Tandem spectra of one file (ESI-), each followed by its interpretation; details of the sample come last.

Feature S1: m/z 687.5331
{112.9855, 103}  {127.0513, 333}(C5H7N2O2-)  {140.0117, 58}  {145.0617, 283}(C5H9N2O3-)  {227.2017, 459}(C14H27O2-)  {228.2053, 315}  {237.1171, 63}  {255.2326, 130}(C16H31O2-)  {256.9286, 54}  {279.2330, 1000}(C18H31O2-)  {280.2363, 896}  {281.2484, 370}(C18H33O2-)  {295.2278, 101}(C18H31O3-)  {405.2770, 120}(C23H37N2O4-)  {449.5358, 61}  {573.4496, 90}(C36H61O5-)  {644.0606, 54}  {687.5330, 827}(C41H71N2O6- (precursor))
Which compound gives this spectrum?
Likely formula C41H72N2O6 ([M-H]-, ion C41H71N2O6-). (p = 0.80) The spectrum may be mixed. Observed at 611 s. Collision energy 30.
Ranked candidates for C41H72N2O6 [M-H]-: CCCCCCCCC=CCCCCCCCC(=O)OC(C)CCCC=CCC=CCCCCCCCC(=O)NC(CCC(N)=O)C(=O)O (in silico): 9%; CCCCCC=CCC=CC(CCCCCCC(=O)NC(CCC(N)=O)C(=O)O)OC(=O)CCCCCCCC=CCCCCCCCC (in silico): 7%; none of these: 84%

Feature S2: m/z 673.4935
{78.9590, 254}(O3P-)  {132.0360, 32}  {140.0118, 1000}(C2H7NO4P-)  {316.3250, 33}  {414.3110, 35}  {673.4930, 777}(C36H70N2O7P- (precursor))
Best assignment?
Probably PE-Cer 34:2;O3, C36H71N2O7P, as [M-H]-. (p = 0.81). Observed at 608 s. Collision energy 30.

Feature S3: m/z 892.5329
{112.9855, 1000}(C2H2NaO4-)  {277.2178, 46}(C18H29O2-)  {279.2331, 35}  {461.1392, 22}  {668.0670, 20}  {668.7817, 21}  {729.0417, 24}  {850.4142, 21}
Which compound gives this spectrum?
Ion formula probably C46H80NNaO12P-. Another ion of the same compound would help confirm this. (p = 0.89). Observed at 607 s. Collision energy 30.

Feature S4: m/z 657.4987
{78.9589, 114}(O3P-)  {88.9925, 17}  {112.9853, 37}  {140.0118, 537}(C2H7NO4P-)  {180.9726, 18}  {233.1723, 16}  {476.6983, 16}  {657.4982, 1000}(C36H70N2O6P- (precursor))
Best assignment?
Likely formula C36H71N2O6P ([M-H]-, ion C36H70N2O6P-). Likely class: Organic phosphoric acids and derivatives. (p = 0.96). Observed at 617 s. Collision energy 30.

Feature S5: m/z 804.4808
{196.0378, 28}  {212.8863, 26}  {223.0821, 26}  {277.2174, 1000}(C18H29O2-)  {279.2329, 704}(C18H31O2-)  {281.2494, 37}  {476.2802, 33}  {504.5044, 35}  {654.9336, 28}  {722.5388, 27}  {736.4913, 58}  {750.6440, 28}
Which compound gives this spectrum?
Probably PE 36:5, C41H72NO8P, as [M-H+HCOONa]-. Another ion of the same compound would help confirm this. (p = 0.79). Observed at 606 s. Collision energy 30.

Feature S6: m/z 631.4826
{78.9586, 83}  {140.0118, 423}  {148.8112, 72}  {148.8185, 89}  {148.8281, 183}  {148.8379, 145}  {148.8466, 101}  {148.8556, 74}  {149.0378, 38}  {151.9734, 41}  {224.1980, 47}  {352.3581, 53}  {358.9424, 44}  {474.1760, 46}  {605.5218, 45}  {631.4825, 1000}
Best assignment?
Probably PE-Cer 32:1;O2, C34H69N2O6P, as [M-H]-. Observed at 610 s. Collision energy 30.

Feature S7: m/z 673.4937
{75.9507, 66}  {77.9402, 84}  {78.9586, 196}(O3P-)  {79.9963, 74}  {140.0118, 1000}(C2H7NO4P-)  {409.6895, 104}  {409.7173, 83}  {673.4935, 750}(C36H70N2O7P- (precursor))
Annotation?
Probably PE-Cer 34:2;O3, C36H71N2O7P, as [M-H]-. (p = 0.74). Observed at 615 s. Collision energy 30.

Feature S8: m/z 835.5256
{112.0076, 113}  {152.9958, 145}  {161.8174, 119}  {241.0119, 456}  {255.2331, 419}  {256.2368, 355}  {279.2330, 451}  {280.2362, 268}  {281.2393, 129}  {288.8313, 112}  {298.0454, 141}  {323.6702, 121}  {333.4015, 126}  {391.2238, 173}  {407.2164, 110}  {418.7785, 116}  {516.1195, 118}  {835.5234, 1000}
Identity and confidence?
[M-H]- of PI 34:2, C43H79O13P. What was isolated is the M+2 isotope of that ion. (p = 0.93). Observed at 608 s. Collision energy 30.

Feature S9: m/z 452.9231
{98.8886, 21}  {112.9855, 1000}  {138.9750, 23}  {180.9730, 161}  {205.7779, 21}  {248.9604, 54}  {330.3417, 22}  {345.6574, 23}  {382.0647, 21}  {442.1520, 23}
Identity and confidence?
Likely inorganic or metal-containing ion. (p = 0.80). Observed at 610 s. Collision energy 30.

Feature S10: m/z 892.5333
{89.9093, 46}  {112.9855, 1000}(C2H2NaO4-)  {248.7723, 55}  {279.2331, 114}(C18H31O2-)  {285.0743, 50}  {329.8658, 51}  {604.5453, 55}  {626.4929, 63}
What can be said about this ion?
Ion formula probably C46H80NNaO12P-. Another ion of the same compound would help confirm this. (p = 0.85). Observed at 615 s. Collision energy 30.

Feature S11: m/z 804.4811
{101.8487, 42}  {142.1722, 46}  {210.0895, 41}  {243.9315, 48}  {255.2331, 122}(C16H31O2-)  {277.2174, 1000}(C18H29O2-)  {279.2330, 775}(C18H31O2-)  {281.2476, 49}  {323.1231, 46}(C11H25NaO7P-)  {530.4557, 44}  {793.6774, 47}
Annotation?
Probably PE 36:5, C41H72NO8P, as [M-H+HCOONa]-. Another ion of the same compound would help confirm this. (p = 0.85). Observed at 613 s. Collision energy 30.

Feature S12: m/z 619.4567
{101.8550, 52}  {171.1025, 135}(C9H15O3-)  {255.2330, 757}(C16H31O2-)  {269.2119, 100}(C16H29O3-)  {277.2177, 113}(C18H29O2-)  {279.2330, 547}(C18H31O2-)  {281.2491, 64}(C18H33O2-)  {293.2126, 160}(C18H29O3-)  {295.2280, 1000}(C18H31O3-)  {311.2227, 298}(C18H31O4-)  {313.2379, 127}(C18H33O4-)  {402.6848, 65}  {406.7036, 49}  {406.7406, 58}  {406.7731, 63}  {428.9482, 60}  {551.4697, 107}  {573.4510, 395}(C36H61O5- (CH2O2 lost))
What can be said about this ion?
Ion formula probably C37H63O7-. Likely class: Fatty Acyls. Another ion of the same compound would help confirm this. (p = 0.89). Observed at 617 s. Collision energy 30.

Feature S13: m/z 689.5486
{104.9067, 33}  {127.0513, 240}(C5H7N2O2-)  {128.0352, 38}(C5H6NO3-)  {145.0617, 287}(C5H9N2O3-)  {151.1360, 35}  {224.7731, 32}  {224.7852, 36}  {281.2486, 190}(C18H33O2-)  {363.3024, 106}(C22H39N2O2-)  {381.3118, 62}(C22H41N2O3-)  {407.2904, 85}(C23H39N2O4-)  {671.5374, 51}(C41H71N2O5- (H2O lost))  {689.5475, 1000}(C41H73N2O6- (precursor))
Best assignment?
Ion formula probably C41H73N2O6-. Likely class: Carboxylic acids and derivatives. (p = 0.89). Observed at 618 s. Collision energy 30.

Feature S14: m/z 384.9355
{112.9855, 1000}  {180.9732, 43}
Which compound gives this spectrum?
Likely inorganic or metal-containing ion. (p = 0.65). Observed at 606 s. Collision energy 30.

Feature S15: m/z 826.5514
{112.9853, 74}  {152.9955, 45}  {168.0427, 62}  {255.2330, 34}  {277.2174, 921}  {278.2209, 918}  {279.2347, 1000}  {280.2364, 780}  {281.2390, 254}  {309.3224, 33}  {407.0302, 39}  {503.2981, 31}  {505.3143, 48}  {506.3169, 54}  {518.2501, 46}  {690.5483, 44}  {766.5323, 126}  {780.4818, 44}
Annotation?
Composition C45H79NO10P-; not identified further. What was isolated is the M+2 isotope of that ion. Observed at 607 s. Collision energy 30.

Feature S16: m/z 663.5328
{107.0341, 43}(C3H7O4-)  {127.0513, 254}(C5H7N2O2-)  {128.0351, 47}(C5H6NO3-)  {145.0617, 261}(C5H9N2O3-)  {198.8903, 44}  {255.2326, 98}(C16H31O2-)  {363.3023, 70}(C22H39N2O2-)  {381.3118, 47}(C22H41N2O3-)  {407.2916, 90}(C23H39N2O4-)  {436.6922, 61}  {441.3494, 48}  {447.3289, 39}  {512.7119, 51}  {539.7851, 43}  {547.9138, 45}  {581.3925, 50}  {610.1566, 50}  {663.5322, 1000}(C39H71N2O6- (precursor))
What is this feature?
Composition C39H71N2O6-; not identified further. Likely class: Carboxylic acids and derivatives. This scan alone may not settle the call. (p = 0.94). Observed at 617 s. Collision energy 30.

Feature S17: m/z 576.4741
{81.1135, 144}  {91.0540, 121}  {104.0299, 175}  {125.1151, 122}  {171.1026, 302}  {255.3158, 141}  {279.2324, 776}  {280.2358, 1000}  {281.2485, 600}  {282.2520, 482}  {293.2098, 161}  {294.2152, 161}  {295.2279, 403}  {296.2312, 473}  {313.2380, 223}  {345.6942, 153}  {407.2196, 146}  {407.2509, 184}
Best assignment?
Ion formula probably C36H63O5-. What was isolated is the M+1 isotope of that ion. Observed at 612 s. Collision energy 30.

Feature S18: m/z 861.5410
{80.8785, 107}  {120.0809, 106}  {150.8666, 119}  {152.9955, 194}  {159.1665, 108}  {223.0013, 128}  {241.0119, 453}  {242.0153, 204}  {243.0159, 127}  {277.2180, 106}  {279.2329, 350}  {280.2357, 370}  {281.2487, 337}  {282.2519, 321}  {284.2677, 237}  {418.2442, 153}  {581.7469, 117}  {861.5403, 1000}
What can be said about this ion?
[M-H]- of PI 36:3, C45H81O13P. What was isolated is the M+2 isotope of that ion. (p = 0.90). Observed at 606 s. Collision energy 30.

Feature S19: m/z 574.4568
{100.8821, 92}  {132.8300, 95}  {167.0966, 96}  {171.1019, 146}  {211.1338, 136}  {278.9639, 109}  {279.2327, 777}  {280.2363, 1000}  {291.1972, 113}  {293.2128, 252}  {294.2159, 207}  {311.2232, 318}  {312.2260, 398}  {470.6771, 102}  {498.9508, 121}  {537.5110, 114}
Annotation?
Composition C36H61O5-; not identified further. What was isolated is the M+1 isotope of that ion. Observed at 606 s. Collision energy 30.

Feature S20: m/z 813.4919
{112.9854, 53}(C2H2NaO4-)  {152.9960, 46}  {231.7423, 29}  {243.2696, 27}  {255.2331, 299}(C16H31O2-)  {264.8885, 32}  {265.2177, 191}(C17H29O2-)  {266.2210, 132}  {269.7088, 28}  {277.2177, 51}(C18H29O2-)  {278.2206, 38}  {279.2331, 1000}(C18H31O2-)  {280.2368, 167}  {300.2774, 33}  {477.0886, 37}  {585.4551, 28}  {745.5007, 181}  {753.5252, 43}
Which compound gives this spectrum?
Ion formula probably C41H75NaO12P-. Observed at 615 s. Collision energy 30.

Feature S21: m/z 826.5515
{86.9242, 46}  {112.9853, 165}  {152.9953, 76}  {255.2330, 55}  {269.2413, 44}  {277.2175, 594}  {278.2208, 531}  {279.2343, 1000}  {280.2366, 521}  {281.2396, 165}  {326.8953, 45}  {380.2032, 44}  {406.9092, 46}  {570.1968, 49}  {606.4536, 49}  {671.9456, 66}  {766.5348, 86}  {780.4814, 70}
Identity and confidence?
Probably PC 36:5, C44H78NO8P, as [M+HCOO]-. What was isolated is the M+2 isotope of that ion. (p = 0.88). Observed at 615 s. Collision energy 30.

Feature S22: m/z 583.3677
{140.0277, 31}  {146.0990, 30}  {152.1486, 32}  {173.2216, 32}  {174.9560, 58}  {242.9438, 64}  {332.3794, 39}  {367.3582, 324}(C24H47O2-)  {381.2667, 46}  {406.3648, 36}  {406.3911, 38}  {583.3676, 1000}(C32H55O7S- (precursor))
Best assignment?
Likely formula C32H56O7S ([M-H]-, ion C32H55O7S-). This scan alone may not settle the call. (p = 0.85). Observed at 606 s. Collision energy 30.
Ranked candidates for C32H56O7S [M-H]-: CCCCCCCCCCCCCCCCCCCCCCCC(=O)OCCc1ccc(O)c(OS(=O)(=O)O)c1 (in silico): 9%; CCCCCCCCCCCCCCCCCCCCCCCC(=O)OCCc1ccc(OS(=O)(=O)O)c(O)c1 (in silico): 3%; none of these: 88%

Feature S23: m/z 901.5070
{127.0094, 57}  {128.0222, 63}  {142.0578, 69}  {144.0554, 52}  {152.9958, 68}  {186.9724, 59}(C2H3O10-)  {241.0118, 259}  {255.2332, 298}(C16H31O2-)  {279.2331, 193}(C18H31O2-)  {297.0390, 82}  {391.2257, 131}  {411.2183, 61}(C25H31O5-)  {496.6946, 74}  {553.2805, 187}(C25H46O11P-)  {730.8207, 69}  {785.4207, 76}(C38H67NaO13P-)  {833.5192, 1000}
Annotation?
Ion formula probably C44H79NaO15P-. Likely class: Glycerophospholipids. Another ion of the same compound would help confirm this. (p = 0.87). Observed at 608 s. Collision energy 30.

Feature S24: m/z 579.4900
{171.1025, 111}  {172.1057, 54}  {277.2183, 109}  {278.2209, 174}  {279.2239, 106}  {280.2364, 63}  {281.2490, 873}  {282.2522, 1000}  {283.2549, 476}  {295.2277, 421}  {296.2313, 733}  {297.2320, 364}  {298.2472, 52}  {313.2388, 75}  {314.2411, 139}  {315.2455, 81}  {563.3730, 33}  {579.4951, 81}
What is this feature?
Ion formula probably C36H65O5-. What was isolated is the M+2 isotope of that ion. Observed at 618 s. Collision energy 30.

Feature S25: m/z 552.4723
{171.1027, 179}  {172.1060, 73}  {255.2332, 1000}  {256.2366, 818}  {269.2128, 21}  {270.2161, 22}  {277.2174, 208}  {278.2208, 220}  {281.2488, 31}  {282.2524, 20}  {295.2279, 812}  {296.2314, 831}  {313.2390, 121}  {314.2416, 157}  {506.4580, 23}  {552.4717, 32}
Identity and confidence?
Likely formula C34H64O5 ([M-H]-, ion C34H63O5-). Likely class: Fatty Acyls. What was isolated is the M+1 isotope of that ion. (p = 0.92). Observed at 616 s. Collision energy 30.

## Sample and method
Species: Helicoverpa armigera
Acquired on: Thermo Fusion Tribrid Orbitrap
Time: mid response (12-24 h)
Method: negative mode
Treatment: artificial diet (control)
Medium: artificial diet
Material: whole larvae
Run details: sample source: Mid
Data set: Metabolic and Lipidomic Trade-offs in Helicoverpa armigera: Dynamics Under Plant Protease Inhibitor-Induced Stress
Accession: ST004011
